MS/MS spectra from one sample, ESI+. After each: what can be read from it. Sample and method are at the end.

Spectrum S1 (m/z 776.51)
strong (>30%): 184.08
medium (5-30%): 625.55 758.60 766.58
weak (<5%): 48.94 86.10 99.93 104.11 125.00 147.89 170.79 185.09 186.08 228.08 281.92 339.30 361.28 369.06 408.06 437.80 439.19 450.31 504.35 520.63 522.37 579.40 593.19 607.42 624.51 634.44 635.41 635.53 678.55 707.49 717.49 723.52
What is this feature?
Tentative composition C40H75NO11P+. tR 1.9 min.

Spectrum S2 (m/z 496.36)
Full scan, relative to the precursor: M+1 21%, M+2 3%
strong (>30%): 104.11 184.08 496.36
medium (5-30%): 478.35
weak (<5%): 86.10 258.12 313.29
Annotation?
Tentative composition C28H50NO6+. This spectrum alone may not be enough to confirm it. tR 2.9 min.

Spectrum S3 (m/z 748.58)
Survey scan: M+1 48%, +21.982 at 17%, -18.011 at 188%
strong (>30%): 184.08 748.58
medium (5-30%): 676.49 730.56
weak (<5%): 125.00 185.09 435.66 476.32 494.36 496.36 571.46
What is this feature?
Ion formula C41H83NO8P+; adduct and structure open. tR 2.4 min.

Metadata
Source: Homo sapiens
Acquired on: ABI Sciex 6600 TripleTOF
Study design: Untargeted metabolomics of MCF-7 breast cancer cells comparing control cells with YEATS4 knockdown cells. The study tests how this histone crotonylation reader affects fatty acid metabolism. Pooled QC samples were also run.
Preparation in this study: Cells extracted with acetonitrile:methanol:water 2:2:1 with labeled internal standards, homogenized, sonicated, dried, reconstituted in 50% acetonitrile; HILIC (BEH Amide) UPLC with TripleTOF 6600 IDA, positive mode.
Strain: MCF-7
Material: breast cancer cells
Genotype: YEATS9 knockdown
Title: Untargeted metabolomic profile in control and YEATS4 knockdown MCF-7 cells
